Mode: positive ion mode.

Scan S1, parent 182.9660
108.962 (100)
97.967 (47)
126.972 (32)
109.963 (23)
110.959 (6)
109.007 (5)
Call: Likely inorganic or metal-containing ion. tR 0.9 min.

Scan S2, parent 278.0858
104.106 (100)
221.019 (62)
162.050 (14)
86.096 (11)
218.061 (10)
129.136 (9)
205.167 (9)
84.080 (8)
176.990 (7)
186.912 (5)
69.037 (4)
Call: Low-mass fragments fit 104.106 C5H14NO+, 86.096 C5H12N+. tR 1.4 min.

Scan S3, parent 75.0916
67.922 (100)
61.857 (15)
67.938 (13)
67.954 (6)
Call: C3H11N2+; most likely C3H10N2 as [M+H]+. No structure assigned. Much of the strong signal is not assigned to this ion. tR 0.9 min.

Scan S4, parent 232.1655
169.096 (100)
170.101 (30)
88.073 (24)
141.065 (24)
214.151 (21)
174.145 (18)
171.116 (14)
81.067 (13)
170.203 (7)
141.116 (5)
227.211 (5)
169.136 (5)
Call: Unknown. tR 1.5 min.

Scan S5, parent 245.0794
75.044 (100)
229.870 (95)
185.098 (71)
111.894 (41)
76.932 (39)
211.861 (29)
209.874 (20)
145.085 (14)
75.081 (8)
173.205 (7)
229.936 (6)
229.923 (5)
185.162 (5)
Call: Low-mass fragments fit 75.081 C4H11O+, 75.044 C3H7O2+. tR 0.7 min.

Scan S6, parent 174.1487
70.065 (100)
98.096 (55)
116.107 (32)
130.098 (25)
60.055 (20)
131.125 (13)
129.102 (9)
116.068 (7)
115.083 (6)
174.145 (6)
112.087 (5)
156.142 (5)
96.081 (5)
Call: The ion is C9H20NO2+. tR 1.5 min.
Possible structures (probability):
Triisopropanolamine, CC(O)CN(CC(C)O)CC(C)O as [M+H-H2O]+, p=0.30
1-(2,6-dimethylmorpholin-4-yl)propan-2-ol, CC(O)CN1CC(C)OC(C)C1 as [M+H]+, p=0.15
other, p=0.55
Peak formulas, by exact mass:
116.107 C6H14NO+ loss of C3H6O
98.096 C6H12N+ loss of C3H8O2
96.081 C6H10N+ loss of C3H10O2
70.065 C4H8N+

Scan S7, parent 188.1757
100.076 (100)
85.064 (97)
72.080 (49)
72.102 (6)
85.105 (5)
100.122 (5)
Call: Tentatively N1-Acetylspermidine, CC(=O)NCCCNCCCCN (C9H21N3O, [M+H]+). tR 1.1 min.
Possible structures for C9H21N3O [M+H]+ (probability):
N1-Acetylspermidine, CC(=O)NCCCNCCCCN, p=0.53
5-amino-N-(4-aminobutyl)pentanamide, NCCCCNC(=O)CCCCN, p=0.22
other, p=0.25
Peak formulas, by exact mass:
100.076 C5H10NO+ loss of C4H12N2
85.064 C5H9O+
72.080 C4H10N+

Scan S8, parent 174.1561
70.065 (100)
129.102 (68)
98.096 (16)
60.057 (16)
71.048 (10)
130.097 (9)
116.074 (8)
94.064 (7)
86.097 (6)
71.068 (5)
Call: No annotation. tR 1.5 min.

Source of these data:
Sample origin: Homo sapiens
Mass spectrometer: 6540 Q-TOF LC/MS
This injection: time: 16 h; material: MAIT cells (CD161+ TCR Va7.2+), intracellular extract; treatment: IL-12/IL-18 plus anti-CD3/CD28
Dataset: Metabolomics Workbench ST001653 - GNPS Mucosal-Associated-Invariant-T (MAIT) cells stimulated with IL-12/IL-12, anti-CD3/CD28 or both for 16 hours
